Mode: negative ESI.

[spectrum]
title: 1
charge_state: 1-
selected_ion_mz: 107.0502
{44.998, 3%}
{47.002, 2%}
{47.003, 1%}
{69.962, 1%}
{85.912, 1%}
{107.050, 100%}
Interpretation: Best ion formula, uncertain: C7H7O-. RT 3.9 min. Collision energy 35.

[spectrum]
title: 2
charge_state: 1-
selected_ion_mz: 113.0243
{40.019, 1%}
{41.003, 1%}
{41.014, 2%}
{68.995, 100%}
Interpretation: Ion C5H5O3-, likely [M-H]- of C5H6O3; structure open. Much of the strong signal is not assigned to this ion. The spectrum may be mixed. RT 4.0 min. Collision energy 35.

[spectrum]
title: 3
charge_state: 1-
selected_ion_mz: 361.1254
{59.013, 2%}
{71.050, 6%} C4H7O-
{95.976, 5%}
{103.040, 2%}
{110.024, 2%}
{116.928, 28%}
{117.055, 100%} C5H9O3-
{117.928, 2%}
{195.052, 2%}
{243.061, 2%}
Interpretation: Best ion formula, uncertain: C14H21N2O9-. RT 4.2 min. Collision energy 35.

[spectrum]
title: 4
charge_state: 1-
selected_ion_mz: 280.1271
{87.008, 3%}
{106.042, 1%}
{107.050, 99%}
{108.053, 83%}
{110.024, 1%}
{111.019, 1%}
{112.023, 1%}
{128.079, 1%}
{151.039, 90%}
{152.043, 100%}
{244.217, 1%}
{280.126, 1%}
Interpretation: Ion C15H19O5-, likely [M-H]- of C15H20O5; structure open. Likely class: Benzene and substituted derivatives. The selected precursor is its M+1 isotope peak. RT 4.2 min. Collision energy 35.

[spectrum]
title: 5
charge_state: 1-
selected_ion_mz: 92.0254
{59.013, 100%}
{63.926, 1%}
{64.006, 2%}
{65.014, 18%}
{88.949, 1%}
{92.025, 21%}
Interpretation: Ion C4H2N3-, likely [M-H]- of C4H3N3; structure open. Much of the strong signal is not assigned to this ion. RT 4.5 min. Collision energy 35.

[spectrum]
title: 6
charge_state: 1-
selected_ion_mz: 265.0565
{59.013, 18%} C2H3O2-
{87.008, 100%} C3H3O3- loss of C6H10O6
{88.012, 1%}
{96.960, 17%}
Interpretation: Best ion formula, uncertain: C9H13O9-. RT 4.6 min. Collision energy 35.
Chance of each structure for C9H14O9 [M-H]-: CC(=O)C(=O)OC1(O)OC(CO)C(O)C(O)C1O: 27%; none of these: 73%

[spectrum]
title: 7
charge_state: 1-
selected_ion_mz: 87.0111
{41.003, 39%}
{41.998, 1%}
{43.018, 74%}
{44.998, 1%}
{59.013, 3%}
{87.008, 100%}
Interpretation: Unassigned. RT 4.7 min. Collision energy 35.

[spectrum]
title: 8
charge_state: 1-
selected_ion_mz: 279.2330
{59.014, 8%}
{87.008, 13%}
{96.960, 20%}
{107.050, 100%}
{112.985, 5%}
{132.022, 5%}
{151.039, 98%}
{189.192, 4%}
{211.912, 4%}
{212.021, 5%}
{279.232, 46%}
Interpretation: Tentatively the lipid FA 18:2 (C18H32O2, [M-H]-). RT 5.1 min. Collision energy 35.

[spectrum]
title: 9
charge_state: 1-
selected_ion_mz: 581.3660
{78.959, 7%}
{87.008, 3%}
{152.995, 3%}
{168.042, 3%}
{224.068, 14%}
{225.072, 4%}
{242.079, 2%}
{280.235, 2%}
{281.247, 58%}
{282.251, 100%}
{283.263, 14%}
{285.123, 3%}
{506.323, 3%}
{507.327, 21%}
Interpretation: Ion formula C28H55NO9P-; adduct and structure open. The selected precursor is its M+1 isotope peak. RT 5.2 min. Collision energy 35.

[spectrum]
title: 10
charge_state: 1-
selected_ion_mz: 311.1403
{59.013, 9%} C2H3O2-
{71.025, 60%} C2H3N2O-
{91.055, 91%} C7H7-
{112.985, 9%}
{118.066, 11%} C8H8N- loss of C10H11NO3
{146.060, 19%} C9H8NO- loss of C9H11NO2
{147.045, 58%} C9H7O2- loss of C9H12N2O
{163.087, 22%} C9H11N2O- loss of C9H8O2
{164.071, 52%} C9H10NO2- loss of C9H9NO
{175.087, 62%} C10H11N2O- loss of C8H8O2
{183.011, 100%}
{184.019, 22%}
{256.091, 5%}
{311.139, 36%} precursor
Interpretation: Ion formula C18H19N2O3-; adduct and structure open. Likely class: Carboxylic acids and derivatives. RT 5.2 min. Collision energy 35.

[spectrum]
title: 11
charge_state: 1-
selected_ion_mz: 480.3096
{78.959, 7%} O3P-
{152.995, 2%}
{168.043, 3%}
{224.069, 9%} C7H15NO5P-
{242.079, 2%}
{255.232, 100%} C16H31O2-
{255.256, 1%}
{256.235, 3%}
{283.263, 1%}
{480.308, 8%} precursor
Interpretation: Ion C23H47NO7P-, likely [M-H]- of C23H48NO7P; structure open. Likely class: Glycerophospholipids. RT 5.2 min. Collision energy 35.
Chance of each structure for C23H48NO7P [M-H]-: CCCCCCCCCCCCCCCC(=O)OCC(O)COP(=O)(O)OCCN(C)C: 30%; none of these: 70%

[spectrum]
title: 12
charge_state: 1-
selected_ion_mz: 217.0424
{57.034, 3%}
{59.013, 79%}
{61.988, 4%}
{62.964, 100%} O2P- loss of C12H10
{93.034, 14%}
{109.040, 4%}
{113.097, 4%}
{131.030, 3%}
{167.159, 3%}
{217.041, 47%} precursor
Interpretation: [M-H]- of C12H11O2P; best candidate, uncertain: Diphenylphosphinic acid, O=P(O)(c1ccccc1)c1ccccc1. RT 5.3 min. Collision energy 35.
Chance of each structure for C12H11O2P [M-H]-: Diphenylphosphinic acid, O=P(O)(c1ccccc1)c1ccccc1: 52%; none of these: 48%

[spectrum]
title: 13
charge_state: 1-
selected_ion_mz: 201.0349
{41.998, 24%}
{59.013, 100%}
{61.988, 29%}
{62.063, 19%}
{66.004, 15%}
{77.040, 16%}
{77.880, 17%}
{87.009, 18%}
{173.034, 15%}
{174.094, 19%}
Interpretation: Small ions: 87.009 C3H3O3-, 59.013 C2H3O2-. RT 5.4 min. Collision energy 35.

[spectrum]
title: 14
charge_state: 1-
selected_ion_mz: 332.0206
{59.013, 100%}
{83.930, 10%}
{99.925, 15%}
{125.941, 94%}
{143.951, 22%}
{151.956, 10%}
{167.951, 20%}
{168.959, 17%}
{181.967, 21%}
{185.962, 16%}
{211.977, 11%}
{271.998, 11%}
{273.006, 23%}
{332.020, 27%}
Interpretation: Likely inorganic or metal-containing ion. RT 5.4 min. Collision energy 35.

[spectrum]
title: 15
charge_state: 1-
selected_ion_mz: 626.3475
{78.959, 29%} O3P-
{103.040, 16%} C4H7O3-
{121.102, 2%}
{152.995, 11%} C3H6O5P-
{168.042, 15%} C4H11NO4P-
{177.164, 3%}
{224.068, 60%} C7H15NO5P-
{229.195, 9%} C17H25-
{242.079, 19%} C7H17NO6P-
{249.185, 2%}
{283.242, 56%} C21H31-
{283.262, 3%}
{327.232, 100%} C22H31O2-
{552.308, 64%} C29H47NO7P- loss of C3H6O2
Interpretation: Tentatively the lipid LPC 22:6 (C30H50NO7P, [M+CH3COO]-). RT 5.4 min. Collision energy 35.

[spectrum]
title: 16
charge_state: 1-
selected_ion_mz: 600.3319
{78.959, 16%} O3P-
{103.040, 6%} C4H7O3-
{152.995, 6%} C3H6O5P-
{168.043, 8%} C4H11NO4P-
{177.092, 2%}
{203.180, 4%}
{224.069, 32%} C7H15NO5P-
{229.196, 2%}
{242.079, 7%} C7H17NO6P-
{257.227, 27%} C19H29-
{301.217, 100%}
{391.938, 1%}
{391.984, 1%}
{526.294, 38%}
Interpretation: Tentatively the lipid LPC 20:5 (C28H48NO7P, [M+CH3COO]-). RT 5.5 min. Collision energy 35.

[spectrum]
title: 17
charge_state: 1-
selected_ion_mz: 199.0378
{41.998, 32%}
{57.034, 51%} C3H5O- loss of C3H7ClO4
{59.013, 54%} C2H3O2- loss of C4H9ClO3
{71.999, 12%}
{103.040, 100%} C4H7O3- loss of C2H5ClO2
{135.045, 16%}
Interpretation: Tentatively Rhamnose, CC1OC(O)C(O)C(O)C1O or a related isomer (C6H12O5, [M+Cl]-). RT 5.5 min. Collision energy 35.
Chance of each structure for C6H12O5 [M+Cl]-: Rhamnose, CC1OC(O)C(O)C(O)C1O: 51%; none of these: 49%

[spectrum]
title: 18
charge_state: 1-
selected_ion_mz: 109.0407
{40.019, 12%} C2H2N- loss of C3H3NO
{41.998, 3%}
{50.003, 12%} C3N- loss of C2H5NO
{52.019, 6%} C3H2N- loss of C2H3NO
{54.035, 2%}
{55.019, 2%}
{68.014, 55%} C3H2NO- loss of C2H3N
{79.030, 5%} C4H3N2- loss of CH2O
{80.038, 20%} C4H4N2-•
{81.022, 3%}
{81.045, 100%} C4H5N2- loss of CO
{97.040, 18%}
{107.025, 12%}
{109.040, 75%} precursor
Interpretation: [M-H]- of C5H6N2O; best candidate, uncertain: Imidazole-4-acetaldehyde, O=CCc1c[nH]cn1. Likely class: Azoles. RT 5.5 min. Collision energy 35.
Chance of each structure for C5H6N2O [M-H]-: Imidazole-4-acetaldehyde, O=CCc1c[nH]cn1: 56%; 2-methyl-1H-imidazole-5-carbaldehyde, Cc1ncc(C=O)[nH]1: 7%; 2-(1H-imidazol-2-yl)ethenol, OC=Cc1ncc[nH]1: 3%; none of these: 34%

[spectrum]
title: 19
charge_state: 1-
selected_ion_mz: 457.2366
{78.959, 31%} O3P-
{96.969, 3%}
{112.985, 1%}
{116.928, 1%}
{150.980, 1%}
{152.995, 100%} C3H6O5P-
{171.006, 3%}
{204.992, 1%}
{457.234, 2%} precursor
Interpretation: Likely the lipid LPA 20:4 (C23H39O7P, [M-H]-). RT 5.7 min. Collision energy 35.

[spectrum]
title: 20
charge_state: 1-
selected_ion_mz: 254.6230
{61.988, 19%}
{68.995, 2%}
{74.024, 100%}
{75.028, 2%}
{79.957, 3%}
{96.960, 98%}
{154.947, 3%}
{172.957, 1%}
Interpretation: Likely multiply charged ion. This ion alone may not settle the call. The spectrum may be mixed. RT 5.7 min. Collision energy 35.

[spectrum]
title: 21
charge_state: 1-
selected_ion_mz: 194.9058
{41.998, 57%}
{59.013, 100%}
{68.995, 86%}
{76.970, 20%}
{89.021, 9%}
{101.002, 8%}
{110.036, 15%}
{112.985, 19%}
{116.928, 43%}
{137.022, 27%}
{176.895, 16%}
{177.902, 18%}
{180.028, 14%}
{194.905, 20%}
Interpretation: Not annotated. The spectrum may be mixed. RT 5.7 min. Collision energy 35.

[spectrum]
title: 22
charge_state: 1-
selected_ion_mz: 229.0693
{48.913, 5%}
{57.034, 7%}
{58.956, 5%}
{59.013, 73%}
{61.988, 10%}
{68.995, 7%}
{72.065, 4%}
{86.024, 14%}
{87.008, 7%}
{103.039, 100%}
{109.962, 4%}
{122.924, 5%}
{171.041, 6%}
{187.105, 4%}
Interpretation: Small ions: 103.039 C4H7O3-, 87.008 C3H3O3-, 86.024 C3H4NO2-, 59.013 C2H3O2-, 57.034 C3H5O-. RT 5.8 min. Collision energy 35.

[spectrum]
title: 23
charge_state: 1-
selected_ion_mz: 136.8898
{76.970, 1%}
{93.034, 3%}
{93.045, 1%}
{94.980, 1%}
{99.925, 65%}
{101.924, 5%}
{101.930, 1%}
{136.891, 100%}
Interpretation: Likely inorganic or metal-containing ion. RT 5.8 min. Collision energy 35.

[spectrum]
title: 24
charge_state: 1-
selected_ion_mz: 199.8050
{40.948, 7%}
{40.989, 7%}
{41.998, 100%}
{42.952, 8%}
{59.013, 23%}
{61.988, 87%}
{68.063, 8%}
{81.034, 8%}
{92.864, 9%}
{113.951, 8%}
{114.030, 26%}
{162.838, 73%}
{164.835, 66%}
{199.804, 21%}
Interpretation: Likely inorganic or metal-containing ion. A better scan would help confirm this. RT 5.9 min. Collision energy 35.

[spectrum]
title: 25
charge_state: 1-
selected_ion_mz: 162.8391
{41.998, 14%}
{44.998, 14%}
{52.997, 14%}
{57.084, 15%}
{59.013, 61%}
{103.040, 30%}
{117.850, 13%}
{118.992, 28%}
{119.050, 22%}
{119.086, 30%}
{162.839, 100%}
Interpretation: No confident match or formula. RT 5.9 min. Collision energy 35.

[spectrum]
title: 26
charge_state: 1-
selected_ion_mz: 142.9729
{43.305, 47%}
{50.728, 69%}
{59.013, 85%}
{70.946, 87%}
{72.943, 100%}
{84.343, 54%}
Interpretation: Likely inorganic or metal-containing ion. A better scan would help confirm this. RT 5.9 min. Collision energy 35.

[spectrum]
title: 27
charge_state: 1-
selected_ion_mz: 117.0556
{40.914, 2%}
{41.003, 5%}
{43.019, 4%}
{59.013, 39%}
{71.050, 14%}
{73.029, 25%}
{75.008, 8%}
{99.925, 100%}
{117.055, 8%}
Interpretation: Ion formula C5H9O3-; adduct and structure open. The spectrum may be mixed. RT 6.0 min. Collision energy 35.

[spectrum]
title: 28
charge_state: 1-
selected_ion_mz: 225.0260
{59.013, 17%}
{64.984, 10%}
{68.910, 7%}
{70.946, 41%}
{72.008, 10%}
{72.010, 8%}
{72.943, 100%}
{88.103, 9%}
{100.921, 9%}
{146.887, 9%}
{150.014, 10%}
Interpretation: Likely inorganic or metal-containing ion. RT 6.2 min. Collision energy 35.

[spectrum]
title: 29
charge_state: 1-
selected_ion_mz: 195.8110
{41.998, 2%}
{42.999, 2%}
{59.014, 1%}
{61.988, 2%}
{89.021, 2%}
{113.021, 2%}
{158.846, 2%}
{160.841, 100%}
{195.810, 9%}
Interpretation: Likely inorganic or metal-containing ion. A better scan would help confirm this. RT 6.3 min. Collision energy 35.

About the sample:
Organism: Homo sapiens
Mass spectrometer: Thermo Orbitrap Fusion Lumos Tribrid
Preparation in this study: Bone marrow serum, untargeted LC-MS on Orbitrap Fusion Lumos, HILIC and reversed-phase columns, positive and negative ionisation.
Material: bone marrow serum
Time: day 28 after CAR T infusion
Method: HILIC negative
Clinical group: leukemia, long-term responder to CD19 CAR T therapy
Treatment: CD19 CAR T cell therapy
Dataset: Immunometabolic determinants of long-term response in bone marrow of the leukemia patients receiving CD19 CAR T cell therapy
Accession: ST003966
